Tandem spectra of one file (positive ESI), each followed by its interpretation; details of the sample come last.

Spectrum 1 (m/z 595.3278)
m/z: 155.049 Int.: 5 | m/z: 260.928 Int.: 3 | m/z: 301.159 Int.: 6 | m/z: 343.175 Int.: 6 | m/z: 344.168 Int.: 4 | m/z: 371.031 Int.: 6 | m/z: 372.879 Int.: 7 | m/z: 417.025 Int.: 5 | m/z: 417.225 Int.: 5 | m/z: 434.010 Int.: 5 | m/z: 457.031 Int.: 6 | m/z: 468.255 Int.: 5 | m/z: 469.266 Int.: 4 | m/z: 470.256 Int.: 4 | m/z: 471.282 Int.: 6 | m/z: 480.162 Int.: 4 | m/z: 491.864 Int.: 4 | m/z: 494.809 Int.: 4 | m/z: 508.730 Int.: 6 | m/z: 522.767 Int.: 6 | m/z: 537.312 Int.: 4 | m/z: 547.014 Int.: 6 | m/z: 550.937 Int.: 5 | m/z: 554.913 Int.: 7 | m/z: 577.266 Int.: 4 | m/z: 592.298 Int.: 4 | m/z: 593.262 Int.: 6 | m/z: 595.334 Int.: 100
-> Tentative composition C33H45N4O6+. What was isolated is the M+2 isotope of that ion. Observed at 184 s.

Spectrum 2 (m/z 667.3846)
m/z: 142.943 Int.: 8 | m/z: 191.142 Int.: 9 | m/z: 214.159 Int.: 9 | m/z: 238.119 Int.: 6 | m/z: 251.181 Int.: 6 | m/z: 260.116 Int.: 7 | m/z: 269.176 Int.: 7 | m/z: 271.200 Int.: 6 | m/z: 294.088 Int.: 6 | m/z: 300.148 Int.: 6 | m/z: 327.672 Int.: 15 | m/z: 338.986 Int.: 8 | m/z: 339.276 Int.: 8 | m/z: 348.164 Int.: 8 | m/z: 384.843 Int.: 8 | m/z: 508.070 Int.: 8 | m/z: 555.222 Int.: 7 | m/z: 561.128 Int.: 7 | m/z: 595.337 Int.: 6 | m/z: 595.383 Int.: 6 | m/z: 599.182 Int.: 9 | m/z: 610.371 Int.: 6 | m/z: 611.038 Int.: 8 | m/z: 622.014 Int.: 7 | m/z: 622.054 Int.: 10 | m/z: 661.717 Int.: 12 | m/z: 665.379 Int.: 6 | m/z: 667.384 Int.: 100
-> Tentative composition C34H55N2O11+. Another ion of the same compound would help confirm this. Observed at 201 s.

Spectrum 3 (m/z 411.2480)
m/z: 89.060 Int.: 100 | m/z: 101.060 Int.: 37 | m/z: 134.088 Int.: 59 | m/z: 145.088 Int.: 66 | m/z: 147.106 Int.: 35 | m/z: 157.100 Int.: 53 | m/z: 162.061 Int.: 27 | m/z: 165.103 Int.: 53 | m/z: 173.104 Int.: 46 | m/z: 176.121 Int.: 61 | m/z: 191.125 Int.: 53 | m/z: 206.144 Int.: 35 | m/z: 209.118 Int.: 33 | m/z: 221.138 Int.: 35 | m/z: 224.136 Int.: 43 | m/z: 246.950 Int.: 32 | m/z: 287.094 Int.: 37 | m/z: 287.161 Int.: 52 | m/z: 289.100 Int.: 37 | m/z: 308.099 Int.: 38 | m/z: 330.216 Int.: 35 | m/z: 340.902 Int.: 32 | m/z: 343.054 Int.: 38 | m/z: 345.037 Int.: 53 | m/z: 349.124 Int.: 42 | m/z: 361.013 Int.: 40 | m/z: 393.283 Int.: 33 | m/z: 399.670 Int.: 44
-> By mass alone: 89.060 C4H9O2+. Commonly read as 89.060 (polyethylene glycol unit), though other structures fit. Observed at 209 s.

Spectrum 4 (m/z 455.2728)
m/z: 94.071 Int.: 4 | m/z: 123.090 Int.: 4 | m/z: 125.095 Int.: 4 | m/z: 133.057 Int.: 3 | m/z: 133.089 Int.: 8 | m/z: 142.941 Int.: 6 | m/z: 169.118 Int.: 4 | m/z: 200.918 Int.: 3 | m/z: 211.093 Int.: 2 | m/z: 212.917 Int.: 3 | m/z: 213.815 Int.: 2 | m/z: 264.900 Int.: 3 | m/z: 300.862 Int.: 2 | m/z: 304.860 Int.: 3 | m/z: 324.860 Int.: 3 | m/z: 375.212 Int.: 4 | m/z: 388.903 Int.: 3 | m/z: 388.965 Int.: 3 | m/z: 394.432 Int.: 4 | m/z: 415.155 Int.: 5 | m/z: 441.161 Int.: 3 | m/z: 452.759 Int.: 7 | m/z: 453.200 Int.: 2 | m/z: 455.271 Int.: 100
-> Tentative composition C26H40NaO5+. Another ion of the same compound would help confirm this. Observed at 209 s.

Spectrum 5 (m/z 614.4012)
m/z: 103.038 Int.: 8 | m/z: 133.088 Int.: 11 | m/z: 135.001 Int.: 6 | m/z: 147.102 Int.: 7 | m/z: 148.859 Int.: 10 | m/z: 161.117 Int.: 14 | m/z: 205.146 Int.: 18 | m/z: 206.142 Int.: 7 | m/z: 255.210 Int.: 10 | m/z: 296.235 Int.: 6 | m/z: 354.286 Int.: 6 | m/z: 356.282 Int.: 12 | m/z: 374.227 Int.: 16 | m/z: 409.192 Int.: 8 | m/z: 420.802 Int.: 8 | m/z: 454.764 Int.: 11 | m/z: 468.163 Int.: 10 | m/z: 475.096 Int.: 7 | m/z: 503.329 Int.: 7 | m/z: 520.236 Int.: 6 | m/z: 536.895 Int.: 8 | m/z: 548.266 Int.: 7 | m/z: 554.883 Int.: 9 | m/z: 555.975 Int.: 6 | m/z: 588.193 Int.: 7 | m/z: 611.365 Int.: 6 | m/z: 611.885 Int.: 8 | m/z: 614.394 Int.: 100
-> By mass alone: 103.038 C4H7O3+. Observed at 261 s.

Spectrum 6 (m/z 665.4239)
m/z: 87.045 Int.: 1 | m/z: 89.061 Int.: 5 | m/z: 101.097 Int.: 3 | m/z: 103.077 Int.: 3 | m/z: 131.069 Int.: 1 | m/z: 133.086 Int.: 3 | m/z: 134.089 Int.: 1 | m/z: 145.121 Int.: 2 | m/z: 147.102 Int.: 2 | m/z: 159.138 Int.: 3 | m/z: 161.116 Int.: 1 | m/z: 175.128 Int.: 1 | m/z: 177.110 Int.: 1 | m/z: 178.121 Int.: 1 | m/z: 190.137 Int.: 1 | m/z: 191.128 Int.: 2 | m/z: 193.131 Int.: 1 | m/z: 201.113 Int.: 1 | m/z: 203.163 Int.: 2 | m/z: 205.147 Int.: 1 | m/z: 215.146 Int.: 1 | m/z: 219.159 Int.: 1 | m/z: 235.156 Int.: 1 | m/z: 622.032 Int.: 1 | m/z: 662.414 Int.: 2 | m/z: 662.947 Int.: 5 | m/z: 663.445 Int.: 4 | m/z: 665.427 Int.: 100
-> By mass alone: 101.097 C6H13O+, 89.061 C4H9O2+, 87.045 C4H7O2+. Commonly read as 89.061 (polyethylene glycol unit), though other structures fit. Observed at 280 s.

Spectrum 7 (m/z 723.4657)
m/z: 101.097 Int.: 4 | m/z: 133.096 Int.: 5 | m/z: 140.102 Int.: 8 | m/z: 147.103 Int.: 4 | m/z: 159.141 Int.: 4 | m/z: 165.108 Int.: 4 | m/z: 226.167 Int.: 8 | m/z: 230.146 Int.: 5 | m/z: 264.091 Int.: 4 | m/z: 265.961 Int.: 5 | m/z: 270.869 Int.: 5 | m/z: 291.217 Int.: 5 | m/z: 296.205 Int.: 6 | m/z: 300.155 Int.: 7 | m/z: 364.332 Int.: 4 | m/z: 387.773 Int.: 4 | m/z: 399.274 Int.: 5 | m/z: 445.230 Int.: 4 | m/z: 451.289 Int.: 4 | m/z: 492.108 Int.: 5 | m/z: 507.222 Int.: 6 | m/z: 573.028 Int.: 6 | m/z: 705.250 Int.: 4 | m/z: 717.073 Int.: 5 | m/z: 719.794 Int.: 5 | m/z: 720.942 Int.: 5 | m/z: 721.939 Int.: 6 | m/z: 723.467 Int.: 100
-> Tentative composition C35H72KO12+. Another ion of the same compound would help confirm this. Observed at 292 s.

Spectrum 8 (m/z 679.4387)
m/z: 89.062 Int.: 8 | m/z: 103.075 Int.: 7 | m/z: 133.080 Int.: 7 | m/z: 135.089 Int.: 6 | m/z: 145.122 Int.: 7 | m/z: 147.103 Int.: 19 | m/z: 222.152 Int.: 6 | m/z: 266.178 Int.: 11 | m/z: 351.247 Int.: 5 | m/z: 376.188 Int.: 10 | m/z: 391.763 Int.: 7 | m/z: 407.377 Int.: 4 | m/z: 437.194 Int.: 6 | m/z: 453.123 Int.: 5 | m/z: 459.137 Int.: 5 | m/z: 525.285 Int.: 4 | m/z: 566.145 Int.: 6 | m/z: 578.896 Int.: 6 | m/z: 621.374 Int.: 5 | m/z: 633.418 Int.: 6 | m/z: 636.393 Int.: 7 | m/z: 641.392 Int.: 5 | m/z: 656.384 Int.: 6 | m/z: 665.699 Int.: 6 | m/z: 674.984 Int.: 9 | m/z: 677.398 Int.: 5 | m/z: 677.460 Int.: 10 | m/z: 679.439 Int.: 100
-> Tentative composition C33H68KO11+. Another ion of the same compound would help confirm this. Observed at 295 s.

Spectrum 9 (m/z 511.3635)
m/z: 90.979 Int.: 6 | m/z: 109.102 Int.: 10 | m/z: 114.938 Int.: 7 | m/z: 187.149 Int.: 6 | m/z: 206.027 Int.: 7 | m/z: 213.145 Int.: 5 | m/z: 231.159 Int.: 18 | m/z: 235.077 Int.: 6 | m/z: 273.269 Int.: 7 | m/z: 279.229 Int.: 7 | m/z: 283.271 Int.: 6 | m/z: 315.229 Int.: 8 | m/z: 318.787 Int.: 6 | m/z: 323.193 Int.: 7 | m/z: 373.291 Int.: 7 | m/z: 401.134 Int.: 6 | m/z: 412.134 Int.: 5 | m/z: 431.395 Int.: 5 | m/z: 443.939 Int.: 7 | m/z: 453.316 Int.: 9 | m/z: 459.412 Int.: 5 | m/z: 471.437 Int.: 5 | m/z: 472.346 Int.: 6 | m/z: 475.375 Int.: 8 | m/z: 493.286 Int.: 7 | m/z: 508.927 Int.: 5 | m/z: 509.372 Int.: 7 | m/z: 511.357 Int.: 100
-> Neutral losses: HPO3 to 431.395. By mass alone: 109.102 C8H13+. Observed at 336 s.

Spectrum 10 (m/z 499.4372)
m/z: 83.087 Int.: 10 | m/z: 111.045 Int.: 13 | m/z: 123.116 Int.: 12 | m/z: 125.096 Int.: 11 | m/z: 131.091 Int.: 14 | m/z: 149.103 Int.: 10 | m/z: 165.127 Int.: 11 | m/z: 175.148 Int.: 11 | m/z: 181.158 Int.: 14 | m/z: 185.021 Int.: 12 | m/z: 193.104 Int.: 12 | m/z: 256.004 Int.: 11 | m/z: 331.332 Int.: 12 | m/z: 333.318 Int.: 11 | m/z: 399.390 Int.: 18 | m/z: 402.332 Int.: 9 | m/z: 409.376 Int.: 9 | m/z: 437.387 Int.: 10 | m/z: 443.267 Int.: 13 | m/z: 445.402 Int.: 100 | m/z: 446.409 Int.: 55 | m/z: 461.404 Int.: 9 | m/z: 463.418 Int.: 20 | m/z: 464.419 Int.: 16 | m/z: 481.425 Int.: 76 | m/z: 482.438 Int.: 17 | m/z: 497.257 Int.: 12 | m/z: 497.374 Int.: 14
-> Neutral losses: H2O to 481.425, 2 H2O to 463.418, 3 H2O to 445.402. Ranked ion formulas (unconfirmed): C30H59O5+ (score 0.88, explains 61%). Top candidate: [M+H]+ of C30H58O5. Assuming C30H59O5+: fragment formulas: 481.425 C30H57O4+, 445.402 C30H53O2+, 193.104 C8H17O5+, 181.158 C12H21O+, 175.148 C13H19+, 165.127 C11H17O+, 125.096 C8H13O+, 123.116 C9H15+, 111.045 C6H7O2+. Observed at 351 s.

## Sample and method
Organism: Homo sapiens
Mass spectrometer: maXis
Title: DrugMetabolism
Repository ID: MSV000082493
